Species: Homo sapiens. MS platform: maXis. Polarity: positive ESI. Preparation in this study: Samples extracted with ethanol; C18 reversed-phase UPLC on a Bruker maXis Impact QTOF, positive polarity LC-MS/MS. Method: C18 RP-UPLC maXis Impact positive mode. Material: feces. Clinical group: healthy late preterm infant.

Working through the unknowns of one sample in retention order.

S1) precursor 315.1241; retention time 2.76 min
105.0331 31 C7H5O+
149.0601 100 C9H9O2+
150.0632 11
Assignment: [M+H]+ of C18H18O5; probably Diethylene glycol dibenzoate, O=C(OCCOCCOC(=O)c1ccccc1)c1ccccc1 or a near isomer. (p = 0.89).
Chance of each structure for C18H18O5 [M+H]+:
- Diethylene glycol dibenzoate, O=C(OCCOCCOC(=O)c1ccccc1)c1ccccc1 0.42
- not listed 0.58

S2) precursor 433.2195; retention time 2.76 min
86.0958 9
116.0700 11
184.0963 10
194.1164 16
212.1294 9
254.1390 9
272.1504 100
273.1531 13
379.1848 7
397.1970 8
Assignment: Low-mass fragments fit 116.0700 C5H10NO2+, 86.0958 C5H12N+.

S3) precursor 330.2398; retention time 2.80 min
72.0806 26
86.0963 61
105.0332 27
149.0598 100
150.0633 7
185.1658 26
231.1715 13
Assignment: Low-mass fragments fit 86.0963 C5H12N+, 72.0806 C4H10N+. Possible markers: 86.0963 (leucine or isoleucine immonium).

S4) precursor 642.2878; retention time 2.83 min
164.1074 11 C10H14NO+
196.1340 22 C11H18NO2+
230.1395 15 C11H20NO4+
318.1823 18 C17H24N3O3+
396.1930 100
397.1957 26
426.2041 32
444.2151 26
462.2246 20 C23H32N3O7+
606.2671 15 C29H40N3O11+ loss of 2 H2O
Assignment: Tentative composition C29H44N3O13+. (p = 0.53)

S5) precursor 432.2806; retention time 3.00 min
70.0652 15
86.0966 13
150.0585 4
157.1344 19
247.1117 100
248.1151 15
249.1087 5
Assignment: Low-mass fragments fit 86.0966 C5H12N+, 70.0652 C4H8N+.

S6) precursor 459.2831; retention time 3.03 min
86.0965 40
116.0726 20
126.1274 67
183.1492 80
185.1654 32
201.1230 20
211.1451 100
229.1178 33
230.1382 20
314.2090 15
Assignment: Low-mass fragments fit 126.1274 C8H16N+, 86.0965 C5H12N+. Possible markers: 86.0965 (leucine or isoleucine immonium).

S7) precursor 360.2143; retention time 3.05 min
86.0965 70 C5H12N+
105.0329 6 C7H5O+
141.1031 5 C7H13N2O+
155.1185 21 C8H15N2O+
163.0755 6 C10H11O2+
183.1133 6 C9H15N2O2+
184.0960 6 C9H14NO3+
201.1241 100 C9H17N2O3+
202.1009 5
202.1281 11
Assignment: [M+H]+ of C16H29N3O6; a weak lead is Asp-Leu-Ile, CCC(C)C(NC(=O)C(CC(C)C)NC(=O)C(N)CC(=O)O)C(=O)O or something close to it. Likely class: Polypeptides. (p = 0.51).
Chance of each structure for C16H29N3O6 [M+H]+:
- Asp-Ile-Ile, CCC(C)C(NC(=O)C(NC(=O)C(N)CC(=O)O)C(C)CC)C(=O)O 0.11
- Asp-Leu-Ile, CCC(C)C(NC(=O)C(CC(C)C)NC(=O)C(N)CC(=O)O)C(=O)O 0.08
- Asp-Leu-Leu, CC(C)CC(NC(=O)C(CC(C)C)NC(=O)C(N)CC(=O)O)C(=O)O 0.07
- Asp-Ile-Leu, CCC(C)C(NC(=O)C(N)CC(=O)O)C(=O)NC(CC(C)C)C(=O)O 0.07
- not listed 0.67

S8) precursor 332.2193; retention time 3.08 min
86.0968 46 C5H12N+
105.0331 24 C7H5O+
114.0911 10 C6H12NO+
128.1073 7 C7H14NO+
132.1005 5 C6H14NO2+
143.1177 4 C7H15N2O+
149.0600 100 C9H9O2+
150.0643 11
173.1291 69 C8H17N2O2+
174.1321 7
Assignment: [M+H]+ of C15H29N3O5; a weak lead is Ser-Leu-Ile, CCC(C)C(NC(=O)C(CC(C)C)NC(=O)C(N)CO)C(=O)O or something close to it. (p = 0.50).
Chance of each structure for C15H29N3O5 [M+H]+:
- Ser-Leu-Leu, CC(C)CC(NC(=O)C(CC(C)C)NC(=O)C(N)CO)C(=O)O 0.15
- Ser-Ile-Leu, CCC(C)C(NC(=O)C(N)CO)C(=O)NC(CC(C)C)C(=O)O 0.05
- Ser-Leu-Ile, CCC(C)C(NC(=O)C(CC(C)C)NC(=O)C(N)CO)C(=O)O 0.04
- Ser-Ile-Ile, CCC(C)C(NC(=O)C(NC(=O)C(N)CO)C(C)CC)C(=O)O 0.04
- not listed 0.72

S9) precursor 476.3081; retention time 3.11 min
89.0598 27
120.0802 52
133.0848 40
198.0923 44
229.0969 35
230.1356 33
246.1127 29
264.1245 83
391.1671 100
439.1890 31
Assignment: Tentative composition C20H46NO11+.

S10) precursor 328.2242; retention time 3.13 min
86.0962 25 C5H12N+
98.0963 100 C6H12N+
98.9745 5
100.1127 12 C6H14N+
105.0337 12 C7H5O+
149.0589 27 C9H9O2+
167.0698 8 C9H11O3+
183.1859 45 C11H23N2+
184.1910 7
211.1826 16 C12H23N2O+
Assignment: Tentative composition C16H30N3O4+. This spectrum alone may not be enough to confirm it. (p = 0.59).
Chance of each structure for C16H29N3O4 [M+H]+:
- Leu-Pro-Val, CC(C)CC(N)C(=O)N1CCCC1C(=O)NC(C(=O)O)C(C)C 0.15
- Ile-Pro-Val, CCC(C)C(N)C(=O)N1CCCC1C(=O)NC(C(=O)O)C(C)C 0.12
- not listed 0.73

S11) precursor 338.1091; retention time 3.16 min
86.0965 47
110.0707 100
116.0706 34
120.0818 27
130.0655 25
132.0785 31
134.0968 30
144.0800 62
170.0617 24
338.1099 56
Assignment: Low-mass fragments fit 116.0706 C5H10NO2+, 86.0965 C5H12N+. Possible markers: 86.0965 (leucine or isoleucine immonium).

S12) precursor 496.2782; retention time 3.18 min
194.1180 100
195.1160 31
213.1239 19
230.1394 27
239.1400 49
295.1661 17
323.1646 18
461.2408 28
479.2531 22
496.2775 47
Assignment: Precursor loses NH3 to 479.2531, H2O + NH3 to 461.2408.

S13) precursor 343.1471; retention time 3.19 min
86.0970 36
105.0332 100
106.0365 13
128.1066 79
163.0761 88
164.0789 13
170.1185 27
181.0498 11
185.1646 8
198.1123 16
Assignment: Low-mass fragments fit 86.0970 C5H12N+. Possible markers: 86.0970 (leucine or isoleucine immonium).

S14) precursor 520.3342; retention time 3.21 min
86.0958 12
89.0598 57 C4H9O2+
110.0722 11
128.1072 11
133.0860 100 C6H13O3+
134.0724 10
177.1130 29 C8H17O4+
251.1036 12
293.1656 13
503.3049 12 C22H47O12+ loss of NH3
Assignment: Likely undecaethylene glycol, OCCOCCOCCOCCOCCOCCOCCOCCOCCOCCOCCO (C22H46O12, [M+NH4]+). (p = 0.73).
Chance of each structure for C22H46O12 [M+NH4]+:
- undecaethylene glycol, OCCOCCOCCOCCOCCOCCOCCOCCOCCOCCOCCO 0.73
- not listed 0.27

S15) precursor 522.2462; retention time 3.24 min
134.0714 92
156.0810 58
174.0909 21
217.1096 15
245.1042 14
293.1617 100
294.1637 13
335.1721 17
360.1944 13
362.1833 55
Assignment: Precursor loses C6H10O5 to 360.1944.

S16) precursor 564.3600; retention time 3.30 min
89.0594 46 C4H9O2+
133.0859 98 C6H13O3+
177.1117 26 C8H17O4+
229.1540 17
293.1642 23
319.1059 22
320.1613 18
338.1712 100
433.2499 28
451.2560 35 C21H39O10+
Assignment: Tentative composition C24H54NO13+. (p = 0.58)

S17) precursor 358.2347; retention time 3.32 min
86.0965 15 C5H12N+
105.0328 26 C7H5O+
128.1070 100 C7H14NO+
129.1062 11
152.1059 4 C9H14NO+
156.0792 12
163.0758 34 C10H11O2+
180.1030 27 C10H14NO2+
198.1126 5 C10H16NO3+
241.1933 8 C13H25N2O2+
Assignment: Tentative composition C17H32N3O5+. This spectrum alone may not be enough to confirm it. (p = 0.60)

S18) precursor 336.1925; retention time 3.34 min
86.0962 79 C5H12N+
120.0807 76 C8H10N+
121.0843 5
143.1181 100 C7H15N2O+
144.1220 8
149.0592 7 C9H9O2+
166.0867 23 C9H12NO2+
215.0239 4
Assignment: [M+H]+ of C17H25N3O4; a weak lead is Gly-Leu-Phe, CC(C)CC(NC(=O)CN)C(=O)NC(Cc1ccccc1)C(=O)O or something close to it. (p = 0.52).
Chance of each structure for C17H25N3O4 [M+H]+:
- Gly-Ile-Phe, CCC(C)C(NC(=O)CN)C(=O)NC(Cc1ccccc1)C(=O)O 0.22
- Gly-Leu-Phe, CC(C)CC(NC(=O)CN)C(=O)NC(Cc1ccccc1)C(=O)O 0.19
- not listed 0.59

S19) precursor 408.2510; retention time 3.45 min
86.0963 14 C5H12N+
136.0757 100 C8H10NO+
137.0788 8
245.1859 5 C12H25N2O3+
249.1604 15 C14H21N2O2+
Assignment: [M+H]+ of C21H33N3O5; a weak lead is Tyr-Leu-Ile, CCC(C)C(NC(=O)C(CC(C)C)NC(=O)C(N)Cc1ccc(O)cc1)C(=O)O or something close to it. (p = 0.52).
Chance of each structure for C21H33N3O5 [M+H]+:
- Tyr-Leu-Leu, CC(C)CC(NC(=O)C(CC(C)C)NC(=O)C(N)Cc1ccc(O)cc1)C(=O)O 0.04
- Tyr-Leu-Ile, CCC(C)C(NC(=O)C(CC(C)C)NC(=O)C(N)Cc1ccc(O)cc1)C(=O)O 0.04
- Neurotensin 11-13, CCC(C)C(NC(=O)C(N)Cc1ccc(O)cc1)C(=O)NC(CC(C)C)C(=O)O 0.03
- Leu-Tyr-Ile, CCC(C)C(NC(=O)C(Cc1ccc(O)cc1)NC(=O)C(N)CC(C)C)C(=O)O 0.03
- not listed 0.86

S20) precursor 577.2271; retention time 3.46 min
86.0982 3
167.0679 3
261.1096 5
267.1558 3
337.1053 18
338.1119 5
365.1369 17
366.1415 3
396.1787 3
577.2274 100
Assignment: Low-mass fragments fit 86.0982 C5H12N+. Possible markers: 86.0982 (leucine or isoleucine immonium).

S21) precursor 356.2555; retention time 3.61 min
86.0958 31 C5H12N+
98.0962 100 C6H12N+
99.0995 7
100.1116 7 C6H14N+
155.1191 21 C8H15N2O+
163.0754 9 C10H11O2+
183.1864 59 C11H23N2+
211.1810 30 C12H23N2O+
212.1841 7
243.1714 7 C12H23N2O3+
Assignment: Tentative composition C18H34N3O4+. (p = 0.70)

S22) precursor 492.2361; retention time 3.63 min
144.0805 56 C10H10N+
172.0607 39 C7H10NO4+
219.1135 34 C12H15N2O2+
265.1187 48 C13H17N2O4+
285.1456 14 C13H21N2O5+
295.1284 14 C14H19N2O5+
313.1424 20
331.1507 100 C14H23N2O7+
332.1538 18
456.2148 19 C24H30N3O6+ loss of 2 H2O
Assignment: C24H34N3O8+; most likely C24H33N3O8 as [M+H]+. No structure assigned. (p = 0.77)

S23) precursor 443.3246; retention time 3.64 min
72.0808 21 C4H10N+
86.0965 31 C5H12N+
132.1026 6 C6H14NO2+
185.1651 100 C10H21N2O+
186.1689 13
213.1605 61 C11H21N2O2+
214.1647 9
226.1231 16 C15H16NO+
231.1706 23 C11H23N2O3+
Assignment: C22H43N4O5+; most likely C22H42N4O5 as [M+H]+. No structure assigned. (p = 0.90)

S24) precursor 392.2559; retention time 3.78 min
86.0965 100 C5H12N+
87.0991 4
120.0808 29 C8H10N+
166.0865 17 C9H12NO2+
199.1813 52 C11H23N2O+
200.1847 5
227.1763 6 C12H23N2O2+
279.1718 12
Assignment: [M+H]+ of C21H33N3O4; a weak lead is Leu-Ile-Phe, CCC(C)C(NC(=O)C(N)CC(C)C)C(=O)NC(Cc1ccccc1)C(=O)O or something close to it. (p = 0.52).
Chance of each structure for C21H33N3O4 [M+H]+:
- Leu-Leu-Phe, CC(C)CC(N)C(=O)NC(CC(C)C)C(=O)NC(Cc1ccccc1)C(=O)O 0.14
- Ile-Leu-Phe, CCC(C)C(N)C(=O)NC(CC(C)C)C(=O)NC(Cc1ccccc1)C(=O)O 0.05
- Ile-Ile-Phe, CCC(C)C(N)C(=O)NC(C(=O)NC(Cc1ccccc1)C(=O)O)C(C)CC 0.04
- Leu-Ile-Phe, CCC(C)C(NC(=O)C(N)CC(C)C)C(=O)NC(Cc1ccccc1)C(=O)O 0.03
- not listed 0.74

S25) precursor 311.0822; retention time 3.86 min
92.0493 22 C6H6N+
108.0443 39 C6H6NO+
154.0616 10 C6H8N3O2+
155.0689 8
156.0118 40 C6H6NO2S+
156.0772 100 C6H10N3O2+
173.0587 8
218.0237 8 C6H8N3O4S+ loss of C6H7N
245.1041 11 C12H13N4O2+ loss of H2O2S
311.0822 17 C12H15N4O4S+ precursor
Assignment: Likely Sulfadimethoxine, COc1cc(NS(=O)(=O)c2ccc(N)cc2)nc(OC)n1 (C12H14N4O4S, [M+H]+). (p = 0.79).
Chance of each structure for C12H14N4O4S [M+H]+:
- Sulfadimethoxine, COc1cc(NS(=O)(=O)c2ccc(N)cc2)nc(OC)n1 0.79
- sulphamoprine, COc1cc(OC)nc(NS(=O)(=O)c2ccc(N)cc2)n1 0.09
- Sulfadoxine, COc1ncnc(NS(=O)(=O)c2ccc(N)cc2)c1OC 0.05
- not listed 0.07

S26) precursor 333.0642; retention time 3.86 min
105.0328 28
149.0601 100 C9H9O2+
150.0632 10
333.0649 23 C12H14N4NaO4S+ precursor
Assignment: Likely Sulfadimethoxine, COc1cc(NS(=O)(=O)c2ccc(N)cc2)nc(OC)n1 (C12H14N4O4S, [M+Na]+). Likely class: Benzene and substituted derivatives. Another ion of the same compound would help confirm this. (p = 0.74)

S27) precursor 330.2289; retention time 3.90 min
105.0332 22 C7H5O+
109.1007 17 C8H13+
149.0600 100 C9H9O2+
150.0625 6
255.1120 5
330.2290 12 C17H32NO5+ precursor
Assignment: Tentative composition C17H32NO5+. This spectrum alone may not be enough to confirm it. (p = 0.70)

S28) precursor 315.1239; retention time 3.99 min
105.0333 37 C7H5O+
149.0599 100 C9H9O2+
150.0638 11
Assignment: [M+H]+ of C18H18O5; probably Diethylene glycol dibenzoate, O=C(OCCOCCOC(=O)c1ccccc1)c1ccccc1 or a near isomer. (p = 0.89).
Chance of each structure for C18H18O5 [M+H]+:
- Diethylene glycol dibenzoate, O=C(OCCOCCOC(=O)c1ccccc1)c1ccccc1 0.42
- not listed 0.58

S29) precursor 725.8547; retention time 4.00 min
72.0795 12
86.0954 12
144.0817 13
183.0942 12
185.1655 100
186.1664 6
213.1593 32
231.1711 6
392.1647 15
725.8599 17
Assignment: Low-mass fragments fit 144.0817 C10H10N+, 86.0954 C5H12N+, 72.0795 C4H10N+.

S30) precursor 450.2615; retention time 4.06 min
121.0649 9 C8H9O+
128.1069 36 C7H14NO+
136.0762 50 C8H10NO+
149.0583 6
160.0753 6 C10H10NO+
178.0865 100 C10H12NO2+
179.0902 12
245.1658 6 C15H21N2O+
291.1719 28
319.1671 6
Assignment: C23H36N3O6+; most likely C23H35N3O6 as [M+H]+. No structure assigned. (p = 0.85)

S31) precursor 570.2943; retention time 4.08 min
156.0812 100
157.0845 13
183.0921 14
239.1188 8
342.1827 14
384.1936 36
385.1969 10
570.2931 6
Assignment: Unknown.

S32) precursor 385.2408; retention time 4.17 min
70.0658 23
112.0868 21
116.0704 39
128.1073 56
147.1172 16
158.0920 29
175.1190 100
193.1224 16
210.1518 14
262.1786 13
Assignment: Low-mass fragments fit 116.0704 C5H10NO2+, 70.0658 C4H8N+. Possible markers: 70.0658 (proline immonium).

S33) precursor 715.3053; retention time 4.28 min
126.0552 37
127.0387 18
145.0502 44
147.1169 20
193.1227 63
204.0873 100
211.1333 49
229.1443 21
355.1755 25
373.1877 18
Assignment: No confident match or formula.

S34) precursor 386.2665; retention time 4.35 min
86.0966 12 C5H12N+
128.1066 100 C7H14NO+
129.1108 9
153.0658 6 C7H9N2O2+
173.1344 4 C13H17+
195.1151 10
241.1913 18 C13H25N2O2+
Assignment: C19H36N3O5+; most likely C19H35N3O5 as [M+H]+. No structure assigned. (p = 0.90)
